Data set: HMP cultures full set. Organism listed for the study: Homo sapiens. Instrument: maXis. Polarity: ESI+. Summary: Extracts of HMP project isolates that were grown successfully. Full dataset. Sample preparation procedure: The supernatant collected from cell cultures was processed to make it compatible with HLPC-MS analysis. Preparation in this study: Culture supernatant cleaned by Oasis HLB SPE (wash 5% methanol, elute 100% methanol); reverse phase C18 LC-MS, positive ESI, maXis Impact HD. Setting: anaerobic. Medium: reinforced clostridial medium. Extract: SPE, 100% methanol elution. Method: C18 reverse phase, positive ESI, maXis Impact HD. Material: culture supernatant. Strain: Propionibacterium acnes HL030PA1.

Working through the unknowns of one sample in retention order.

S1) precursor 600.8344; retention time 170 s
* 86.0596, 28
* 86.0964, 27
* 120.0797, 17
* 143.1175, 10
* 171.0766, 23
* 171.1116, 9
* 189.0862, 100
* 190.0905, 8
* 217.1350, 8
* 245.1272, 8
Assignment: Fragments with one fitting formula: 86.0964 C5H12N+, 86.0596 C4H8NO+. No confident formula. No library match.

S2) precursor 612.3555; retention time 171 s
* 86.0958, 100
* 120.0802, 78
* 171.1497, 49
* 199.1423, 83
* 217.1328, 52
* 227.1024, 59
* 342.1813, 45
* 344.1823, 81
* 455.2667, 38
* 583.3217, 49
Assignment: Fragments with one fitting formula: 171.1497 C9H19N2O+, 120.0802 C8H10N+, 86.0958 C5H12N+. No confident formula. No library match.

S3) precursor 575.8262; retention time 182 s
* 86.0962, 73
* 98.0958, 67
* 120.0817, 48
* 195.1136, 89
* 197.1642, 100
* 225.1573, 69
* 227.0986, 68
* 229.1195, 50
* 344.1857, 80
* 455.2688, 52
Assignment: Fragments with one fitting formula: 120.0817 C8H10N+, 98.0958 C6H12N+, 86.0962 C5H12N+. No confident formula. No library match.

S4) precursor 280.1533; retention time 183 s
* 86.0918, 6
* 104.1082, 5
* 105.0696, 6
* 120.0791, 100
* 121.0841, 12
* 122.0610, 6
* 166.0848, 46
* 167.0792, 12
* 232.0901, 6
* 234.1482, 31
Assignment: Composition C15H22NO4+; not identified further. This scan alone may not settle the call.

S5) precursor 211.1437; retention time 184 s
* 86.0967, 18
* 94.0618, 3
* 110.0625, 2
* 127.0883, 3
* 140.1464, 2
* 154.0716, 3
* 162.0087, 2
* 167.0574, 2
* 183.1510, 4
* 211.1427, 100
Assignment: Likely formula C11H18N2O2 ([M+H]+, ion C11H19N2O2+).

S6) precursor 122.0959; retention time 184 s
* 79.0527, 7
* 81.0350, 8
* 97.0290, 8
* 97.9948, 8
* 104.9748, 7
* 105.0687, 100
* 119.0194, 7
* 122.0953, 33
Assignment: Composition C8H12N+; not identified further. This scan alone may not settle the call.
Fragment ions: m/z 105.0687 C8H9+ (loss of NH3); m/z 122.0953 C8H12N+ (precursor)

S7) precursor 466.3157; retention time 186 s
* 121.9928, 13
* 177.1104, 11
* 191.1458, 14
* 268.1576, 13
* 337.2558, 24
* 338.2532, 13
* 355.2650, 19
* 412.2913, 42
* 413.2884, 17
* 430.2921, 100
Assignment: Likely formula C26H43NO6 ([M+H]+, ion C26H44NO6+). Likely class: Steroids and steroid derivatives.
Fragment ions: m/z 337.2558 C17H37O6+; m/z 338.2532 C16H36NO6+; m/z 413.2884 C23H41O6+ (loss of C3H3N); m/z 430.2921 C26H40NO4+ (loss of 2 H2O)

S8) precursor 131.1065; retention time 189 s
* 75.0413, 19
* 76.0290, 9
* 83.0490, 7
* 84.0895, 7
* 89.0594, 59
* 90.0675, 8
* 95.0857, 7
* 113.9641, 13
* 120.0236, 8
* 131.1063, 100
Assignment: Likely formula C7H14O2 ([M+H]+, ion C7H15O2+). Likely class: Fatty Acyls. This scan alone may not settle the call.
Fragment ions: m/z 83.0490 C5H7O+ (loss of C2H8O); m/z 95.0857 C7H11+ (loss of 2 H2O); m/z 131.1063 C7H15O2+ (precursor)
Chance of each structure for C7H14O2 [M+H]+: Heptanoate, CCCCCCC(=O)O 32%; 2-methylhexanoic acid, CCCCC(C)C(=O)O 5%; 5-methylhexanoic acid, CC(C)CCCC(=O)O 4%; CCCC(C)CC(=O)O 4%; Methyl hexanoate, CCCCCC(=O)OC 3%; none of these 52%

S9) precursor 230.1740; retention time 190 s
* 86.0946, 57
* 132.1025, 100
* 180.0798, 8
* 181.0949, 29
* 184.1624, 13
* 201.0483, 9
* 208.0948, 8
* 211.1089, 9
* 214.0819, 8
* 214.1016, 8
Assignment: Likely formula C12H23NO3 ([M+H]+, ion C12H24NO3+). Likely class: Carboxylic acids and derivatives. This scan alone may not settle the call.
Fragment ions: m/z 132.1025 C6H14NO2+ (loss of C6H10O)

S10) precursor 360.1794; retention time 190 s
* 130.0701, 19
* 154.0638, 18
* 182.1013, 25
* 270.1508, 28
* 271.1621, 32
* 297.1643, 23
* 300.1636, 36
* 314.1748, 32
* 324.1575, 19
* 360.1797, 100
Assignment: Ion formula probably C20H26NO5+. This scan alone may not settle the call.

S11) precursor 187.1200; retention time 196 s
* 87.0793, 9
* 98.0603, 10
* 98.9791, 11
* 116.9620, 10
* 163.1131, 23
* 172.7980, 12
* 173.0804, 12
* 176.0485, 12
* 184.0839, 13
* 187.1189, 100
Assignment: Ion formula probably C10H16N2Na+. Another ion of the same compound would help confirm this.

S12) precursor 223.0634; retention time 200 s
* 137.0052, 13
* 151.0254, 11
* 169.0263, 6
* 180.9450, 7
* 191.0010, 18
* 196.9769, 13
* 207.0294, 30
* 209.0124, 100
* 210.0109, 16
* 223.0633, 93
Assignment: Likely siloxane background ion. This scan alone may not settle the call.

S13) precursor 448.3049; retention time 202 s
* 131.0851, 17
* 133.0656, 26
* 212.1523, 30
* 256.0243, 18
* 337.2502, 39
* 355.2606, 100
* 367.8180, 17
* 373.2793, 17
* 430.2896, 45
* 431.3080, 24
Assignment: Composition C26H42NO5+; not identified further.

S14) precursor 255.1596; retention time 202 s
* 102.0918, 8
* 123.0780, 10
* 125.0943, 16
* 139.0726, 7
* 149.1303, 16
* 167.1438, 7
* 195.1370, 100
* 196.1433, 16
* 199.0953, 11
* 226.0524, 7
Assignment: Likely formula C14H22O4 ([M+H]+, ion C14H23O4+). This scan alone may not settle the call.
Fragment ions: m/z 167.1438 C11H19O+ (loss of C3H4O3); m/z 195.1370 C12H19O2+ (loss of C2H4O2); m/z 199.0953 C10H15O4+ (loss of C4H8)

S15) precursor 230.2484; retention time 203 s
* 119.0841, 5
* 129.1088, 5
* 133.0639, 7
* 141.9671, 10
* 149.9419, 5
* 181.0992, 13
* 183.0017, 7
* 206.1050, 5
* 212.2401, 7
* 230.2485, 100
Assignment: Ion formula probably C14H32NO+. This scan alone may not settle the call.

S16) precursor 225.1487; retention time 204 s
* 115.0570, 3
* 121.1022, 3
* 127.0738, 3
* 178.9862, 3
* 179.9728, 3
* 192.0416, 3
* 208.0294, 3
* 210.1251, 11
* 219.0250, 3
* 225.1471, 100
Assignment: Ion formula probably C13H21O3+.

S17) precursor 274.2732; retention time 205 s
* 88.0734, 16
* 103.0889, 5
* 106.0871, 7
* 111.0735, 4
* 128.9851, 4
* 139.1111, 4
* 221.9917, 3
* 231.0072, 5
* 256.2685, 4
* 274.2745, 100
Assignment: Ion formula probably C16H36NO2+.

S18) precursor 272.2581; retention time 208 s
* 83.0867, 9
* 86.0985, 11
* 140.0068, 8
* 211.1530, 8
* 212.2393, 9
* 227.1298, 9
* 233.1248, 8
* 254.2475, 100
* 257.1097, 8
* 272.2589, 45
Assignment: Likely formula C16H33NO2 ([M+H]+, ion C16H34NO2+).
Fragment ions: m/z 254.2475 C16H32NO+ (loss of H2O); m/z 272.2589 C16H34NO2+ (precursor)

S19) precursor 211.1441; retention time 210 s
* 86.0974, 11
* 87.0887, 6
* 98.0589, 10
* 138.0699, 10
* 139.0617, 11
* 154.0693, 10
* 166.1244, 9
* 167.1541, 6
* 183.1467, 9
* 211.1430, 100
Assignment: [M+H]+ of C11H18N2O2; a weak lead is Cyclo(proline-leucine), CC(C)CC1NC(=O)C2CCCN2C1=O or something close to it.

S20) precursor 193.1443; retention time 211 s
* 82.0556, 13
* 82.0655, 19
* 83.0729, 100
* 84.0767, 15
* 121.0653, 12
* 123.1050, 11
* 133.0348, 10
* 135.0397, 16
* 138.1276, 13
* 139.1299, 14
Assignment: Likely formula C10H16N4 ([M+H]+, ion C10H17N4+). This scan alone may not settle the call.
Fragment ions: m/z 82.0655 C5H8N+; m/z 138.1276 C9H16N+ (loss of CHN3)

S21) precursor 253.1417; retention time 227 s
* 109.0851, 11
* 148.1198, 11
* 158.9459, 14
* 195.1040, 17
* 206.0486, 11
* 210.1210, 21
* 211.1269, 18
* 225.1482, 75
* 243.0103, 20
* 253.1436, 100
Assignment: Ion formula probably C14H21O4+. This scan alone may not settle the call.

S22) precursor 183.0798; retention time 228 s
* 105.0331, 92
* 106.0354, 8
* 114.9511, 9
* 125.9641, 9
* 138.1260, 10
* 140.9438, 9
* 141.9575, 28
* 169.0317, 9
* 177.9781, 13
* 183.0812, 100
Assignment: [M+H]+ of C13H10O; a weak lead is Benzophenone, O=C(c1ccccc1)c1ccccc1 or something close to it.
Fragment ions: m/z 105.0331 C7H5O+ (loss of C6H6); m/z 183.0812 C13H11O+ (precursor)
Chance of each structure for C13H10O [M+H]+: Benzophenone, O=C(c1ccccc1)c1ccccc1 43%; Atractylodin, CC=CC#CC#CC=Cc1ccco1 4%; none of these 53%

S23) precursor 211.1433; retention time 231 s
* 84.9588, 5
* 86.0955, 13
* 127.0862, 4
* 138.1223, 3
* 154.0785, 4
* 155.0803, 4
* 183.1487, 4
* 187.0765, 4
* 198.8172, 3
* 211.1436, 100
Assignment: [M+H]+ of C11H18N2O2; a weak lead is Cyclo(proline-leucine), CC(C)CC1NC(=O)C2CCCN2C1=O or something close to it.

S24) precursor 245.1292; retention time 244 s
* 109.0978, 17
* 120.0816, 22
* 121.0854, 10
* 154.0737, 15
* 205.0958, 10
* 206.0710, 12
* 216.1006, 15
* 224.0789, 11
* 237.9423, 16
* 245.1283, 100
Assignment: Composition C14H17N2O2+; not identified further. This scan alone may not settle the call.

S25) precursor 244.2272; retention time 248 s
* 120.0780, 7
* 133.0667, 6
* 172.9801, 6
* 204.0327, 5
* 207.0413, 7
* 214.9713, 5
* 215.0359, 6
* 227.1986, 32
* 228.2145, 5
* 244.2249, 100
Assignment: Composition C14H30NO2+; not identified further.

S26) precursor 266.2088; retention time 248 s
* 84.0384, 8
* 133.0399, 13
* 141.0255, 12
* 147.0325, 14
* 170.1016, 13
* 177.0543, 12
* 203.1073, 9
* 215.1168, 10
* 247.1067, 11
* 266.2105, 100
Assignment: Composition C14H29NNaO2+; not identified further. Another ion of the same compound would help confirm this.

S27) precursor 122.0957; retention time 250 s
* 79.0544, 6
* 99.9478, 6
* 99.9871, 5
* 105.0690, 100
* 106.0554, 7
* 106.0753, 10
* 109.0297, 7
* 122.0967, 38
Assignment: Composition C8H12N+; not identified further. Likely class: Benzene and substituted derivatives. This scan alone may not settle the call.
Fragment ions: m/z 79.0544 C6H7+ (loss of C2H5N); m/z 105.0690 C8H9+ (loss of NH3); m/z 122.0967 C8H12N+ (precursor)

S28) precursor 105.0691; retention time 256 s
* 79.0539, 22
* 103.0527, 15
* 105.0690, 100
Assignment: Composition C8H9+; not identified further.
Fragment ions: m/z 79.0539 C6H7+ (loss of C2H2); m/z 105.0690 C8H9+ (precursor)
Chance of each structure for C8H10O [M+H-H2O]+: 1-Phenylethanol, CC(O)c1ccccc1 25%; 1-ethenylcyclohexa-2,4-dien-1-ol, C=CC1(O)C=CC=CC1 4%; none of these 71%

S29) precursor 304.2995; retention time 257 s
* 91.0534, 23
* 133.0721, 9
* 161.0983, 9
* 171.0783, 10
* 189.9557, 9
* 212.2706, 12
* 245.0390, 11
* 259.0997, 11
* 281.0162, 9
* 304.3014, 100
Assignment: Composition C21H38N+; not identified further.

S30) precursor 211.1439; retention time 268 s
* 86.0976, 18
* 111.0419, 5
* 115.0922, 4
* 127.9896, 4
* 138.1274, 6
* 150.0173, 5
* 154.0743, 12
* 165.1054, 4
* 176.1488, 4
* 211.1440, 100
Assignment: Composition C11H19N2O2+; not identified further.

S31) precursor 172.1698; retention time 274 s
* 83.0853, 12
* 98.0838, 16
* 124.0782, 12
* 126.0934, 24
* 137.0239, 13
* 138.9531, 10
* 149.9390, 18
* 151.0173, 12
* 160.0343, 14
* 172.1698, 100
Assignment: Ion formula probably C10H22NO+.

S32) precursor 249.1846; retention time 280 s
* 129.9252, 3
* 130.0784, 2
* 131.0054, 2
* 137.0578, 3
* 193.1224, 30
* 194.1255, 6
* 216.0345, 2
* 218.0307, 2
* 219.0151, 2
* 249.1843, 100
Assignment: Likely formula C16H24O2 ([M+H]+, ion C16H25O2+). This scan alone may not settle the call.
Fragment ions: m/z 193.1224 C12H17O2+ (loss of C4H8); m/z 249.1843 C16H25O2+ (precursor)

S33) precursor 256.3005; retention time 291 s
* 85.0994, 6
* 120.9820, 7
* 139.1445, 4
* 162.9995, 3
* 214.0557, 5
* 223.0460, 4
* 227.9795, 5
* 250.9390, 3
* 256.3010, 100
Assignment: Ion formula probably C17H38N+.

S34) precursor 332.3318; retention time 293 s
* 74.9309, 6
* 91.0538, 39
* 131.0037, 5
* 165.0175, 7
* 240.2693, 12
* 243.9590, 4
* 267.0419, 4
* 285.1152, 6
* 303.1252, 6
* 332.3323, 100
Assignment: [M]+ of C23H42N; a weak lead is Benzyl-dimethyl-tetradecylammonium, CCCCCCCCCCCCCC[N+](C)(C)Cc1ccccc1 or something close to it.
Fragment ions: m/z 91.0538 C7H7+; m/z 240.2693 C16H34N+ (loss of C7H8); m/z 332.3323 C23H42N+ (precursor)
Chance of each structure: Benzyl-dimethyl-tetradecylammonium, CCCCCCCCCCCCCC[N+](C)(C)Cc1ccccc1 as [M]+ 43%; Piptamine(antibiotic), CCCCCCCCCCCCCCCN(C)Cc1ccccc1 as [M+H]+ 6%; N-benzylhexadecan-1-amine, CCCCCCCCCCCCCCCCNCc1ccccc1 as [M+H]+ 5%; none of these 46%
